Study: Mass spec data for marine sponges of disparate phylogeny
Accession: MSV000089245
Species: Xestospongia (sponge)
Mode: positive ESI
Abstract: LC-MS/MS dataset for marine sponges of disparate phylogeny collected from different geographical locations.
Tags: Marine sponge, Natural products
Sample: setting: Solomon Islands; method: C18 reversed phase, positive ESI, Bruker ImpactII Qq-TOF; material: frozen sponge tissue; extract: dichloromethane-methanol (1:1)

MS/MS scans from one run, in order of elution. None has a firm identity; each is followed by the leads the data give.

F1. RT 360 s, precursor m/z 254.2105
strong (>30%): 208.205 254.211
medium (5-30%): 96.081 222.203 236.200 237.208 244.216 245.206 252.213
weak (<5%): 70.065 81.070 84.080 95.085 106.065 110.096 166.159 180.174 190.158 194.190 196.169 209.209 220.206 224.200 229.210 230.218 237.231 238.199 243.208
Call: The ion is C15H28NO2+.

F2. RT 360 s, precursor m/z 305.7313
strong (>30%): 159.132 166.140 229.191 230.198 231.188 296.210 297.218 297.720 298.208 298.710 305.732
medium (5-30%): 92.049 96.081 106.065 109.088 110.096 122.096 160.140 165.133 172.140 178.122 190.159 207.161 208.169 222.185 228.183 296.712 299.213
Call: Fragments with one fitting formula: 96.081 C6H10N+, 92.049 C6H6N+. No formula scored well. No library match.

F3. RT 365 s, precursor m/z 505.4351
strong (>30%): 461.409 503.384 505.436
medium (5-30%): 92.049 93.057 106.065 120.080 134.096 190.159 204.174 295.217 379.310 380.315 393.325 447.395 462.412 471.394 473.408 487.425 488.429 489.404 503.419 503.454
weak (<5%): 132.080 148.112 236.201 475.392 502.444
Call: Precursor loses H2O to 487.425, CH4O to 473.408. Fragments with one fitting formula: 148.112 C10H14N+, 134.096 C9H12N+, 132.080 C9H10N+, 106.065 C7H8N+, 92.049 C6H6N+. No formula scored well. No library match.

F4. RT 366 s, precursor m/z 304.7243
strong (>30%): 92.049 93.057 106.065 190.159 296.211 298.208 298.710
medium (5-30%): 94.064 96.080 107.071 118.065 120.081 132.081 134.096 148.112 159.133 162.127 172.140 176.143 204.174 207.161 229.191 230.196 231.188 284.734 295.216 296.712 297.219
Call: Fragments with one fitting formula: 96.080 C6H10N+, 92.049 C6H6N+. No formula scored well. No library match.

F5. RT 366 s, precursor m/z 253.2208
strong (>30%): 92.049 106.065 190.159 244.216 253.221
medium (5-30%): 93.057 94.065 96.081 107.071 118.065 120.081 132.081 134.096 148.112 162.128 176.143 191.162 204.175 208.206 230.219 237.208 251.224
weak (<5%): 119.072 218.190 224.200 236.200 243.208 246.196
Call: No formula scored well. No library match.

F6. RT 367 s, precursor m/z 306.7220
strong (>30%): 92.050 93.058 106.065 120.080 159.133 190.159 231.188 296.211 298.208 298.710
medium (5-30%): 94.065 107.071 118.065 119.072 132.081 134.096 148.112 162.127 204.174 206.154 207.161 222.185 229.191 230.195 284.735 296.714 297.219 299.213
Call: Fragments with one fitting formula: 106.065 C7H8N+, 94.065 C6H8N+, 92.050 C6H6N+. No formula scored well. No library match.

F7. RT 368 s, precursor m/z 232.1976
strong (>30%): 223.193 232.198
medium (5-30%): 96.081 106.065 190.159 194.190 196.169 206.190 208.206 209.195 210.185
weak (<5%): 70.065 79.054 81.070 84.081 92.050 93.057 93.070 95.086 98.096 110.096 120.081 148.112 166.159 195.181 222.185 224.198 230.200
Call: No formula scored well. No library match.

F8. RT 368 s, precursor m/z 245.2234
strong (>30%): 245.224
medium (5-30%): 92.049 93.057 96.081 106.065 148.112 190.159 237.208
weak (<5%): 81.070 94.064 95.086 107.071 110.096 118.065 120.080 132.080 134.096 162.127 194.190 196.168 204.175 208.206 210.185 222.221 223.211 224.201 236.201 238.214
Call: Fragments with one fitting formula: 95.086 C7H11+, 81.070 C6H9+. No formula scored well. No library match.
